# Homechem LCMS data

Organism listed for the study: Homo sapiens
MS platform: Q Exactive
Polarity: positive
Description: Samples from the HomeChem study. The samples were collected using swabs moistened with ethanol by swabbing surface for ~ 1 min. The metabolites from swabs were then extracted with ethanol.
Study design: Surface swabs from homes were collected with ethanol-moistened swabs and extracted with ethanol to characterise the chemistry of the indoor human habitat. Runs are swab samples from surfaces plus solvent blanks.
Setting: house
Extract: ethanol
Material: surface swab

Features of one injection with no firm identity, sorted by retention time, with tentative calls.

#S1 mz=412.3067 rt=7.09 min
high	87.044 [C4H7O2+]
mid	89.060	121.065 [C8H9O+]	183.102 [C10H15O3+]
low	81.070	85.101 [C6H13+]	95.049 [C6H7O+]	109.101	165.091 [C10H13O2+]	165.938	165.954	254.247 [C16H32NO+]
Annotation: C23H42NO5+; most likely C23H38O5 as [M+NH4]+. No structure assigned. Likely class: Phenol ethers. Confidence 0.74.

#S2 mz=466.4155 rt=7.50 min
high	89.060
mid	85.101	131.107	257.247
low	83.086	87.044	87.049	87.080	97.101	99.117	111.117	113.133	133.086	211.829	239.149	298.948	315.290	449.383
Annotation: Low-mass fragments fit 133.086 C6H13O3+, 131.107 C7H15O2+, 89.060 C4H9O2+, 87.044 C4H7O2+, 85.101 C6H13+.

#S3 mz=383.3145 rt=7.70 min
high	383.314 [C23H43O4+ precursor]
mid	81.070 [C6H9+]	95.085 [C7H11+]
low	83.086 [C6H11+]	93.070 [C7H9+]	97.101 [C7H13+]	107.085 [C8H11+]	109.101 [C8H13+]	133.101 [C10H13+]	136.170	147.116 [C11H15+]	161.131	301.289 [C22H37+ (CH6O4 lost)]
Annotation: Ion formula probably C23H43O4+. This scan alone may not settle the call. Confidence 0.89.
Ranked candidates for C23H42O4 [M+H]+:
[(E,2S)-2-hydroxy-4-oxohenicos-12-enyl] acetate, CCCCCCCCC=CCCCCCCCC(=O)CC(O)COC(C)=O: 0.08
not listed: 0.92

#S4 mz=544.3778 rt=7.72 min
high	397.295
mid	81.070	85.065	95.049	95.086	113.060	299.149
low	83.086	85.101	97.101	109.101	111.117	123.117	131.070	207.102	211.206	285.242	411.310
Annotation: Formula candidates: C29H55NO6P+ (97% of fragment height). Low-mass fragments fit 131.070 C6H11O3+, 123.117 C9H15+, 113.060 C6H9O2+, 109.101 C8H13+, 97.101 C7H13+, 95.086 C7H11+, 95.049 C6H7O+, 85.101 C6H13+, 85.065 C5H9O+, 81.070 C6H9+.

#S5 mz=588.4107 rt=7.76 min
high	185.081 [C9H13O4+]	425.327 [C25H45O5+]
mid	81.070 [C6H9+]	83.086 [C6H11+]	85.065 [C5H9O+]	95.086 [C7H11+]	97.101 [C7H13+]	101.060 [C5H9O2+]	109.101 [C8H13+]	111.044 [C6H7O2+]	113.060 [C6H9O2+]	125.096	129.054 [C6H9O3+]	187.096 [C9H15O4+]	227.128 [C12H19O4+]	313.274 [C19H37O3+]	315.144 [C15H23O7+]	441.319 [C25H45O6+]
Annotation: Ion formula probably C31H58NO9+.

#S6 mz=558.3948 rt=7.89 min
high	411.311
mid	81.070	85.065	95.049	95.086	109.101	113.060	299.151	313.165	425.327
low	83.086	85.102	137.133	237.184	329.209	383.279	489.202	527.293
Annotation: Low-mass fragments fit 137.133 C10H17+, 113.060 C6H9O2+, 109.101 C8H13+, 95.086 C7H11+, 95.049 C6H7O+, 85.102 C6H13+, 85.065 C5H9O+, 83.086 C6H11+, 81.070 C6H9+.

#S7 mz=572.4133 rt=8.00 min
high	95.086 [C7H11+]	327.180 [C17H27O6+]	425.326 [C25H45O5+]
mid	81.070 [C6H9+]	85.065 [C5H9O+]	85.101 [C6H13+]	113.060 [C6H9O2+]	159.101 [C8H15O3+]	397.295 [C23H41O5+]
low	95.049 [C6H7O+]	109.101 [C8H13+]	131.070 [C6H11O3+]	141.091 [C8H13O2+]	211.206 [C14H27O+]	257.952	285.241 [C17H33O3+]	313.164 [C16H25O6+]	543.033
Annotation: Ion formula probably C31H58NO8+.

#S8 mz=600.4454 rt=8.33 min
high	95.086 [C7H11+]	425.326 [C25H45O5+]	453.359 [C27H49O5+]
mid	81.070 [C6H9+]	85.065 [C5H9O+]	113.060 [C6H9O2+]	141.091 [C8H13O2+]	159.101 [C8H15O3+]	327.180 [C17H27O6+]
low	83.086 [C6H11+]	85.101 [C6H13+]	95.049 [C6H7O+]	97.101 [C7H13+]	131.071 [C6H11O3+]	156.086	239.237 [C16H31O+]	384.718	453.302
Annotation: Ion formula probably C33H62NO8+.
